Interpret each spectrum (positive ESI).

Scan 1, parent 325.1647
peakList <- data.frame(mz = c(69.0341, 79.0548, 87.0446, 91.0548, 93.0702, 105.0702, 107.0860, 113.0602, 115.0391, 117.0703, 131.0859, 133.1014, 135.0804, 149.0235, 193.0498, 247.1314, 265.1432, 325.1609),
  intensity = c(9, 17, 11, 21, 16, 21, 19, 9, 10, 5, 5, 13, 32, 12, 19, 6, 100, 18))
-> Fragments with one fitting formula: 135.0804 C9H11O+, 133.1014 C10H13+, 115.0391 C5H7O3+, 113.0602 C6H9O2+, 107.0860 C8H11+, 105.0702 C8H9+, 93.0702 C7H9+, 91.0548 C7H7+, 87.0446 C4H7O2+, 79.0548 C6H7+. Retention time: 2.9 min.

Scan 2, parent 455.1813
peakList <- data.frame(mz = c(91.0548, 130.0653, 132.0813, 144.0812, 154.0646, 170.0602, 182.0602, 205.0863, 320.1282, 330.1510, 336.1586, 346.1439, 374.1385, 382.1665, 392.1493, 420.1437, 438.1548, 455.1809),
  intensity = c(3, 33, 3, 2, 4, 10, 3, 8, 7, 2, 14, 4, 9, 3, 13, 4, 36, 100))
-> Fragments with one fitting formula: 144.0812 C10H10N+, 132.0813 C9H10N+, 130.0653 C9H8N+, 91.0548 C7H7+. Retention time: 3.0 min.

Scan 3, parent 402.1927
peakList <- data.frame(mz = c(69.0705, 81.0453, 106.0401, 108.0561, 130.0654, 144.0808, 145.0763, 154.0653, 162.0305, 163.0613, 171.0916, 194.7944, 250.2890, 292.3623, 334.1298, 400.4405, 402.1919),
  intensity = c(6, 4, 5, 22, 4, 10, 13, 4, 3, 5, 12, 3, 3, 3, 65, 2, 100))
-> Fragments with one fitting formula: 171.0916 C11H11N2+, 163.0613 C7H7N4O+, 145.0763 C9H9N2+, 144.0808 C10H10N+, 130.0654 C9H8N+, 108.0561 C5H6N3+, 106.0401 C5H4N3+, 81.0453 C4H5N2+, 69.0705 C5H9+. Retention time: 3.0 min.

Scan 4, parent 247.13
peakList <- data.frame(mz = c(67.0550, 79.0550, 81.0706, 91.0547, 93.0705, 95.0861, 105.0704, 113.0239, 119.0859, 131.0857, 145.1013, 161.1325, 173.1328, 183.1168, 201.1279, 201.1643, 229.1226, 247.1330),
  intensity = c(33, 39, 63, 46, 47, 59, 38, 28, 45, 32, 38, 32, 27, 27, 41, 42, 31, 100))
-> Fragments with one fitting formula: 161.1325 C12H17+, 119.0859 C9H11+, 113.0239 C5H5O3+, 105.0704 C8H9+, 95.0861 C7H11+, 93.0705 C7H9+, 91.0547 C7H7+. Retention time: 3.0 min.

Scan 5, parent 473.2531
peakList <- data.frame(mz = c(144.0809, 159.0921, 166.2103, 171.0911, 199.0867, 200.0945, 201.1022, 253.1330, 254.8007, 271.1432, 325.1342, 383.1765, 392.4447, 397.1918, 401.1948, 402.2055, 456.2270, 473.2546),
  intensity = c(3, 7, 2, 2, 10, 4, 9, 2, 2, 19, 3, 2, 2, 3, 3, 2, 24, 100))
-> Fragments with one fitting formula: 159.0921 C10H11N2+, 144.0809 C10H10N+. Retention time: 3.0 min.

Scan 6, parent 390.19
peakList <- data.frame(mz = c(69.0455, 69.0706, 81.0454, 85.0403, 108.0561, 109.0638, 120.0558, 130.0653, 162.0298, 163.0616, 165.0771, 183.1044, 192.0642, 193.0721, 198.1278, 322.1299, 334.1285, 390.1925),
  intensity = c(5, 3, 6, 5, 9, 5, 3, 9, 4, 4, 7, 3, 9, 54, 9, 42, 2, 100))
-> Fragments with one fitting formula: 165.0771 C7H9N4O+, 162.0298 C7H4N3O2+, 130.0653 C9H8N+, 120.0558 C6H6N3+, 108.0561 C5H6N3+, 85.0403 C3H5N2O+. Retention time: 3.0 min.

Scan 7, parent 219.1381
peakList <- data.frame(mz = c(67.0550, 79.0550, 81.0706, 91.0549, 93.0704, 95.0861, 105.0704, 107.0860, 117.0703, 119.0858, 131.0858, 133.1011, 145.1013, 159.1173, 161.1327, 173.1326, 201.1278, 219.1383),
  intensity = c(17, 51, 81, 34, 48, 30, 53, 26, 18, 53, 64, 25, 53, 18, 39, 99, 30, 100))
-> Fragments with one fitting formula: 173.1326 C13H17+, 161.1327 C12H17+, 159.1173 C12H15+, 145.1013 C11H13+, 133.1011 C10H13+, 131.0858 C10H11+, 119.0858 C9H11+, 117.0703 C9H9+, 107.0860 C8H11+, 105.0704 C8H9+, 95.0861 C7H11+, 93.0704 C7H9+, 91.0549 C7H7+. Retention time: 3.1 min.

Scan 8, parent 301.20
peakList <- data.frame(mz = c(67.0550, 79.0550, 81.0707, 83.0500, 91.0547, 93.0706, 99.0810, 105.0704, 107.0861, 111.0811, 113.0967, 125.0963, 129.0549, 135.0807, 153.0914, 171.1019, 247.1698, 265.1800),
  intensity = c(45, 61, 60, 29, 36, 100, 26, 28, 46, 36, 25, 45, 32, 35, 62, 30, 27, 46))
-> Fragments with one fitting formula: 171.1019 C9H15O3+, 153.0914 C9H13O2+, 129.0549 C6H9O3+, 125.0963 C8H13O+, 113.0967 C7H13O+, 111.0811 C7H11O+, 107.0861 C8H11+, 105.0704 C8H9+, 99.0810 C6H11O+, 91.0547 C7H7+. Retention time: 3.2 min.

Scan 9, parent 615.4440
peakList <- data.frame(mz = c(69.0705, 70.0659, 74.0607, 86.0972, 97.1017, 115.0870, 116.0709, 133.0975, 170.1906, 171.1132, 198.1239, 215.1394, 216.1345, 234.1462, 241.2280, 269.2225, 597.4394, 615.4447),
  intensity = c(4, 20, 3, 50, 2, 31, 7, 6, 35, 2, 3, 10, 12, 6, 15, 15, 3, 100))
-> Fragments with one fitting formula: 170.1906 C11H24N+, 133.0975 C5H13N2O2+, 116.0709 C5H10NO2+, 115.0870 C5H11N2O+. Retention time: 3.3 min.

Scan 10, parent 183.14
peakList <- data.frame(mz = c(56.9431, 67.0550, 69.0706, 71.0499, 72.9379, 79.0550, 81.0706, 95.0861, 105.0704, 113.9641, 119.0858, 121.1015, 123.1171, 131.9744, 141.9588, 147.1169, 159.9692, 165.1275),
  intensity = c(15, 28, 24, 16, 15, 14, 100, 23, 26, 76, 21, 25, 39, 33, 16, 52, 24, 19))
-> Fragments with one fitting formula: 165.1275 C11H17O+, 123.1171 C9H15+, 121.1015 C9H13+, 95.0861 C7H11+. Retention time: 3.3 min.

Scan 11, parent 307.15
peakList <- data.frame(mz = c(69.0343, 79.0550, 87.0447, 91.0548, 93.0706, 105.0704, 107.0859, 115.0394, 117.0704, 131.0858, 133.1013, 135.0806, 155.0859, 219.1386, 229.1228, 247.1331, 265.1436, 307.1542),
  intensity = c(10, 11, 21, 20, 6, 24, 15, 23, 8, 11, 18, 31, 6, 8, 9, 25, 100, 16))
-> Fragments with one fitting formula: 155.0859 C12H11+, 135.0806 C9H11O+, 133.1013 C10H13+, 131.0858 C10H11+, 117.0704 C9H9+, 115.0394 C5H7O3+, 107.0859 C8H11+, 105.0704 C8H9+, 91.0548 C7H7+, 87.0447 C4H7O2+. Retention time: 3.4 min.

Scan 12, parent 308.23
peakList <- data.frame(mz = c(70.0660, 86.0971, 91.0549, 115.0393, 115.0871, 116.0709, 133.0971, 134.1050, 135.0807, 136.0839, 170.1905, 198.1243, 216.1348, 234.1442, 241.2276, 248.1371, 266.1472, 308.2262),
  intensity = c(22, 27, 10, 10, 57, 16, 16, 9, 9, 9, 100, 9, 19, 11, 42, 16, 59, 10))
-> Fragments with one fitting formula: 170.1905 C11H24N+, 133.0971 C5H13N2O2+, 116.0709 C5H10NO2+, 115.0871 C5H11N2O+, 86.0971 C5H12N+. Retention time: 3.4 min.

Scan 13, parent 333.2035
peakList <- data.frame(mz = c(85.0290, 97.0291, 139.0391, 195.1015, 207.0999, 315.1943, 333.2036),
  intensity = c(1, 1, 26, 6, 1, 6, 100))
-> Fragments with one fitting formula: 139.0391 C7H7O3+. Retention time: 3.5 min.

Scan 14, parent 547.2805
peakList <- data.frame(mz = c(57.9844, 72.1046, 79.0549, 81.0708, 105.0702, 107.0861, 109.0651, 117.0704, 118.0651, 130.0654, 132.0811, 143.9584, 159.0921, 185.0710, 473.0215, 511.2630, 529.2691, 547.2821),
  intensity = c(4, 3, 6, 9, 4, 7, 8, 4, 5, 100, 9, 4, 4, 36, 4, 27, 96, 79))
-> Fragments with one fitting formula: 132.0811 C9H10N+, 130.0654 C9H8N+, 109.0651 C7H9O+, 107.0861 C8H11+. Retention time: 3.5 min.

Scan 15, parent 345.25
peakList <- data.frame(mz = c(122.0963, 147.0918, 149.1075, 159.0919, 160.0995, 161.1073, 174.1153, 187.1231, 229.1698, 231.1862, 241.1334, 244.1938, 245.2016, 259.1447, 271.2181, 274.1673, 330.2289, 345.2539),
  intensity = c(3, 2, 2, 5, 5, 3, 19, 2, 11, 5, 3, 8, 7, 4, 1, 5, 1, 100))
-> Fragments with one fitting formula: 149.1075 C9H13N2+, 122.0963 C8H12N+. Retention time: 3.5 min.

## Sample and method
Species: Penicillium expansum
MS platform: Q Exactive Plus
Study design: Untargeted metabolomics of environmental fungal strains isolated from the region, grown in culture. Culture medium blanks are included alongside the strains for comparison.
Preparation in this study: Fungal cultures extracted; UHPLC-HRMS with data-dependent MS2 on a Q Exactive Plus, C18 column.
Method: UHPLC-HRMS ddMS2 C18 Q Exactive Plus
Study: environmental fungi dataset 01
MassIVE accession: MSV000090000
